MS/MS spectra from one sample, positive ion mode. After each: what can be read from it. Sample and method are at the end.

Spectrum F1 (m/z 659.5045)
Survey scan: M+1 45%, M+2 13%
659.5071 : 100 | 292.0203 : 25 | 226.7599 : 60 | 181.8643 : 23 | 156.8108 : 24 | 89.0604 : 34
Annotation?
Ion formula C39H72KO5+; adduct and structure open. This ion alone may not settle the call. Elutes at 756 s. CE 25.

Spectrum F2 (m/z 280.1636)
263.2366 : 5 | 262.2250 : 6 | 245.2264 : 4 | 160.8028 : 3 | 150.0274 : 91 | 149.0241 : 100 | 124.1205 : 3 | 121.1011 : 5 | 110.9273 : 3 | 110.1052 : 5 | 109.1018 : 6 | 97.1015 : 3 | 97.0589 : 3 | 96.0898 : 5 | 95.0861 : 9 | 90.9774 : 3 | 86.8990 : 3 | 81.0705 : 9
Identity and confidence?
Likely formula C16H22O4 ([M+H]+, ion C16H23O4+). What was isolated is the M+1 isotope of that ion. Elutes at 757 s. CE 25.

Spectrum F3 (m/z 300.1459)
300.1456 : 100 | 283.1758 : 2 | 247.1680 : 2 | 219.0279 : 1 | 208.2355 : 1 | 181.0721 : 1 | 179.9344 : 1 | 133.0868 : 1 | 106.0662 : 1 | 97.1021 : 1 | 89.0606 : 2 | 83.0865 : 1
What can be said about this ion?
Best ion formula, uncertain: C14H22NO6+. The call may need more than this one scan. Elutes at 757 s. CE 25.
Peaks: 300.1456 = C14H22NO6+ (precursor) | 181.0721 = C6H13O6+ | 133.0868 = C6H13O3+ | 106.0662 = C7H8N+ | 97.1021 = C7H13+ | 89.0606 = C4H9O2+ | 83.0865 = C6H11+

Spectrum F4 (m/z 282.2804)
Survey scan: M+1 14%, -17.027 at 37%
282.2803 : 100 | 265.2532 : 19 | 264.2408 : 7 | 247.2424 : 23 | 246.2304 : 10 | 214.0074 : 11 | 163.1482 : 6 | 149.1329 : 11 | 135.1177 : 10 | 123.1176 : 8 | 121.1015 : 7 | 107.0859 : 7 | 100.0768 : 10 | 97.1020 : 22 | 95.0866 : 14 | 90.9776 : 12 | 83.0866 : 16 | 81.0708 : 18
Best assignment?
Ion formula C18H36NO+; adduct and structure open. Elutes at 759 s. CE 25.
Peaks: 282.2803 = C18H36NO+ (precursor) | 149.1329 = C11H17+ | 135.1177 = C10H15+ | 123.1176 = C9H15+ | 107.0859 = C8H11+ | 100.0768 = C5H10NO+ | 97.1020 = C7H13+ | 95.0866 = C7H11+ | 83.0866 = C6H11+ | 81.0708 = C6H9+

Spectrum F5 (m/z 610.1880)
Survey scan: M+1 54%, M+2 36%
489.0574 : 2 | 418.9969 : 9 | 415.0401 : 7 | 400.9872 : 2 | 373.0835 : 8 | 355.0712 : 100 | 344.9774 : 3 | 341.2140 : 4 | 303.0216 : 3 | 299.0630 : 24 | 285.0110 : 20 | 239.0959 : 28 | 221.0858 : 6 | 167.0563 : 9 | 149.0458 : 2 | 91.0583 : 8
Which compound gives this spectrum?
Reads as siloxane background ion. Elutes at 759 s. CE 25.

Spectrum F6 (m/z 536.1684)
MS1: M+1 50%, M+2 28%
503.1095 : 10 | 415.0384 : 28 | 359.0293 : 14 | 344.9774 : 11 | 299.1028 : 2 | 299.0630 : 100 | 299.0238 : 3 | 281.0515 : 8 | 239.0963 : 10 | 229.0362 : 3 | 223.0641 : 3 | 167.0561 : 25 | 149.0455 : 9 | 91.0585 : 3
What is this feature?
Reads as siloxane background ion. Elutes at 760 s. CE 25.

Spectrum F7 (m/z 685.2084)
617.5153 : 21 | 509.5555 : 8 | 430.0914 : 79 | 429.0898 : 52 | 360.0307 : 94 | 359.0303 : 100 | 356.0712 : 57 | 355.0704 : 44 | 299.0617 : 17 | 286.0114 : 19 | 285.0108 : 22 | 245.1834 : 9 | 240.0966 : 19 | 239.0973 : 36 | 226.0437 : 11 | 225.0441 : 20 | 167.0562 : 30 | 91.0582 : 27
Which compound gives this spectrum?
Reads as siloxane background ion. The spectrum may be mixed. Elutes at 761 s. CE 25.

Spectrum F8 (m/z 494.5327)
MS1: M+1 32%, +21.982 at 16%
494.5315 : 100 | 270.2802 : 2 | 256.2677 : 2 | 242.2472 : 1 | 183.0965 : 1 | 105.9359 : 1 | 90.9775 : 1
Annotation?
Best ion formula, uncertain: C33H68NO+. This scan alone may not settle the call. Elutes at 761 s. CE 25.

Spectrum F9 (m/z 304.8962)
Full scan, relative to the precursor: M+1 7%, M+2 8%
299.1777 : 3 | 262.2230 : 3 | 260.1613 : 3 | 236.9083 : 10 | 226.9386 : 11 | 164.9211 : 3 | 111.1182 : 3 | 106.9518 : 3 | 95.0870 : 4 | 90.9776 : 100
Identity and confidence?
Reads as inorganic or metal-containing ion. This scan alone may not settle the call. Elutes at 761 s. CE 25.

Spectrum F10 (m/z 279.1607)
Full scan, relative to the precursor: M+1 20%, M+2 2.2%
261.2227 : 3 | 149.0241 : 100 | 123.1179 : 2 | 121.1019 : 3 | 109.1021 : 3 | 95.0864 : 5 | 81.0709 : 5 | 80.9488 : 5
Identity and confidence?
Likely formula C16H22O4 ([M+H]+, ion C16H23O4+). Elutes at 761 s. CE 25.
Peaks: 149.0241 = C8H5O3+ | 95.0864 = C7H11+ | 81.0709 = C6H9+
Ranked candidates for C16H22O4 [M+H]+: Dibutyl phthalate, CCCCOC(=O)c1ccccc1C(=O)OCCCC: 0.30 | Diisobutyl phthalate, CC(C)COC(=O)c1ccccc1C(=O)OCC(C)C: 0.08 | something else: 0.62

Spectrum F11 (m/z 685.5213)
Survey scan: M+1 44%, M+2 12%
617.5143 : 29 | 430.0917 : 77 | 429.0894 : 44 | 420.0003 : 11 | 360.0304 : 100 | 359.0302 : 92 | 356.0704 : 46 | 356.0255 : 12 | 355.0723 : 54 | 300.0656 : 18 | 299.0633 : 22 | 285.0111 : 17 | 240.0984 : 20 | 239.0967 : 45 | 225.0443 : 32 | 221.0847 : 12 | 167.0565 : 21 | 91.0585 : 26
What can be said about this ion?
Reads as siloxane background ion. Elutes at 762 s. CE 25.

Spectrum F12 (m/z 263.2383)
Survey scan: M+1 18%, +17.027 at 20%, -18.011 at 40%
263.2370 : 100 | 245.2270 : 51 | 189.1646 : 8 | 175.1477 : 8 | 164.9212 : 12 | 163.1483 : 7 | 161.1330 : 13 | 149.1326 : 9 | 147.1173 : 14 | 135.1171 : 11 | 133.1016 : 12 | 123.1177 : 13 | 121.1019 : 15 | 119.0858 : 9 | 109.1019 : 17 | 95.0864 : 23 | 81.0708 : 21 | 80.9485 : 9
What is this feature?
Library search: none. Formula: undetermined. By mass alone: 123.1177 C9H15+, 109.1019 C8H13+, 95.0864 C7H11+, 81.0708 C6H9+. Elutes at 764 s. CE 25.

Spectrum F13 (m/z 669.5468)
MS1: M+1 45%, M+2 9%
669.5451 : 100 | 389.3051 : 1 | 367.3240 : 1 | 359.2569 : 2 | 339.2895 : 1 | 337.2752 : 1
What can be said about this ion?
Best ion formula, uncertain: C41H74NaO5+. Elutes at 764 s. CE 25.
Peaks: 669.5451 = C41H74NaO5+ (precursor) | 389.3051 = C23H42NaO3+ | 367.3240 = C23H43O3+ | 339.2895 = C19H40NaO3+

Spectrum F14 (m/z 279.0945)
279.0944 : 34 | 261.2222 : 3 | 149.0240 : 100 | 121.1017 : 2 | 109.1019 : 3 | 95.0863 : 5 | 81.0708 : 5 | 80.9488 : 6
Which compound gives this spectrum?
Ion formula C18H16OP+; adduct and structure open. Much of the strong signal is not assigned to this ion. The spectrum may be mixed. Elutes at 765 s. CE 25.

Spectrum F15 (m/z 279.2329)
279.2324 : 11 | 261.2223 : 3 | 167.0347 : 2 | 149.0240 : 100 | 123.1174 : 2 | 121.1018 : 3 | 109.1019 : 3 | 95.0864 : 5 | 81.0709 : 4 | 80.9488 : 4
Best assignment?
Ion formula C18H31O2+; adduct and structure open. Much of the strong signal is not assigned to this ion. The spectrum may be mixed. Elutes at 766 s. CE 25.

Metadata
Source: Mus musculus
Acquired on: Thermo Q Exactive Plus Orbitrap
Study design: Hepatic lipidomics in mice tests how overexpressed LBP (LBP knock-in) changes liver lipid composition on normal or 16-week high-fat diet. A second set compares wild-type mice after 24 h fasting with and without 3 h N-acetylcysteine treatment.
Genotype: LBP overexpression knock-in (LBP KI/KI)
Time: 16 weeks
Method: positive mode, reversed phase C18
Treatment: high-fat diet
Material: liver
Dataset: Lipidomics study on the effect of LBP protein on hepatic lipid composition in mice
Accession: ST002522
